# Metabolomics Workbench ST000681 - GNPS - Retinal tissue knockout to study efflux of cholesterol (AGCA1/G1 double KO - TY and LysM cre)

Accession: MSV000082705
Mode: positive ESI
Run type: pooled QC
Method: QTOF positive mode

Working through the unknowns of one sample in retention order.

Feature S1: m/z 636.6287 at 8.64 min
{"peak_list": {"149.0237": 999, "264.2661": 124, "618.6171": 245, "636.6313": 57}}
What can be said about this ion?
Composition C41H82NO3+; not identified further.

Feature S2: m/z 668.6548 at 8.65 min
{"peak_list": {"149.0230": 934, "250.2535": [84, "C17H32N+"], "252.2675": 47, "264.2680": [580, "C18H34N+"], "282.2783": [132, "C18H36NO+"], "348.3724": 44, "354.3750": [48, "C23H48NO+"], "600.6099": [74, "C41H78NO+"], "618.6162": [999, "C41H80NO2+"], "636.4673": 46, "636.6058": 50, "636.6367": 133, "650.6203": 44, "650.6503": 133}}
What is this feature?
C42H86NO4+; most likely C42H85NO4 as [M+H]+. No structure assigned. Class: Sphingolipids. A better scan would help confirm this. (p = 0.80)

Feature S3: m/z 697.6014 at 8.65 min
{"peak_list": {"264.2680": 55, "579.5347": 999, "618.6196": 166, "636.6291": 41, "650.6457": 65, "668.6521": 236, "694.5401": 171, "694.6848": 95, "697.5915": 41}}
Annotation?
Reads as inorganic or metal-containing ion. (p = 0.80)

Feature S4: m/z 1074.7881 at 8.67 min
{"peak_list": {"184.0732": [115, "C5H15NO4P+"], "974.7603": 23, "1000.7769": 23, "1032.8123": 9, "1071.3569": 41, "1074.7854": [999, "precursor"]}}
What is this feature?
Tentatively the lipid PC 58:12 (C66H108NO8P, [M+H]+). This ion alone may not settle the call. (p = 0.62)

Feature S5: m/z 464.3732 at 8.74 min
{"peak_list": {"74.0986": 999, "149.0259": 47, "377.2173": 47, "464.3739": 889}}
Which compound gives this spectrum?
Tentative composition C28H50NO4+. A better scan would help confirm this.

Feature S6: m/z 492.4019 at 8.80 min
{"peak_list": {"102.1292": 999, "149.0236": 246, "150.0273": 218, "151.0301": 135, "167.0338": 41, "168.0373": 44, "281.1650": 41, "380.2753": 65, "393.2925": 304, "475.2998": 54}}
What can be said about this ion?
Tentative composition C30H54NO4+. A better scan would help confirm this.

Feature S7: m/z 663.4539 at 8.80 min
{"peak_list": {"307.1135": [54, "C23H15O+"], "363.1718": [123, "C20H28O4P+"], "380.2779": 92, "393.2129": 56, "393.2935": 311, "439.2030": [274, "C26H32O4P+"], "475.2947": 155, "492.3316": 76, "492.4044": 991, "492.5242": 55, "495.2686": [765, "C30H40O4P+"], "551.3301": [712, "C34H48O4P+"], "607.3948": [999, "C38H56O4P+"], "645.6569": 66}}
Which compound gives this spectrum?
Tentatively Tris(2,4-di-tert-butylphenyl)phosphate, CC(C)(C)c1ccc(OP(=O)(Oc2ccc(C(C)(C)C)cc2C(C)(C)C)Oc2ccc(C(C)(C)C)cc2C(C)(C)C)c(C(C)(C)C)c1 or a related isomer (C42H63O4P, [M+H]+). Class: Organic phosphoric acids and derivatives. (p = 0.58).
Possible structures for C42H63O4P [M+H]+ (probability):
- 22% Tris(2,4-di-tert-butylphenyl)phosphate, CC(C)(C)c1ccc(OP(=O)(Oc2ccc(C(C)(C)C)cc2C(C)(C)C)Oc2ccc(C(C)(C)C)cc2C(C)(C)C)c(C(C)(C)C)c1
- 78% none of these

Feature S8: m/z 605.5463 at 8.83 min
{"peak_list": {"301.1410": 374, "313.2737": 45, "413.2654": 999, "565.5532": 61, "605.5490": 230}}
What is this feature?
Tentative composition C37H74NaO4+. This ion alone may not settle the call. Much of the strong signal is not assigned to this ion.

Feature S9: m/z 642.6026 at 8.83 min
{"peak_list": {"341.3051": [179, "C21H41O3+"], "413.2668": 106, "605.5491": 53, "607.5646": [999, "C39H75O4+"], "642.6028": [112, "precursor"]}}
Which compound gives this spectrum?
Tentative composition C39H80NO5+.

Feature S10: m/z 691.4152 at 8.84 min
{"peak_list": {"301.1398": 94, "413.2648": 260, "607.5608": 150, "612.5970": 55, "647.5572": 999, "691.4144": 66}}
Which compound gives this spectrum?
C40H60NaO8+; most likely C40H60O8 as [M+Na]+. No structure assigned. Much of the strong signal is not assigned to this ion.

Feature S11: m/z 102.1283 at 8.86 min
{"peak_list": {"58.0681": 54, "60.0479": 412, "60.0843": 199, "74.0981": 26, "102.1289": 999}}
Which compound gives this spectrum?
Tentative composition C6H16N+.

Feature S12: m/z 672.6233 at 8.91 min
{"peak_list": {"264.2682": 292, "282.2805": [42, "C18H36NO+"], "614.6270": [78, "C42H80NO+"], "632.6306": 821, "650.4665": 738, "650.6417": 183, "672.6230": [999, "precursor"]}}
Annotation?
C42H83NNaO3+; most likely C42H83NO3 as [M+Na]+. No structure assigned. Class: Sphingolipids. (p = 0.94)

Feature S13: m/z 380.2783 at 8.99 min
{"peak_list": {"102.1292": 735, "121.0290": [107, "C7H5O2+"], "149.0243": [999, "C8H5O3+"], "380.2784": [44, "precursor"]}}
Which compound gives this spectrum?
Tentatively Diheptyl phthalate, CCCCCCCOC(=O)c1ccccc1C(=O)OCCCCCCC or a related isomer (C22H34O4, [M+NH4]+). (p = 0.60).
Possible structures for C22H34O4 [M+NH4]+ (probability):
- 16% Diheptyl phthalate, CCCCCCCOC(=O)c1ccccc1C(=O)OCCCCCCC
- 84% none of these

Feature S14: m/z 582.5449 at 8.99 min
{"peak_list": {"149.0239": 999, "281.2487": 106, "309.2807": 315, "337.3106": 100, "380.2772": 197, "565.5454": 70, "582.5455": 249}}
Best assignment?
C36H72NO4+; most likely C36H68O4 as [M+NH4]+. No structure assigned.

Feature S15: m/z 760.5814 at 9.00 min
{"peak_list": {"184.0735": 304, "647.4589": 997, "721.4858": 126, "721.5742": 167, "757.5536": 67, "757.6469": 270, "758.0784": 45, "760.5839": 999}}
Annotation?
Composition C42H83NO8P+; not identified further. A better scan would help confirm this.
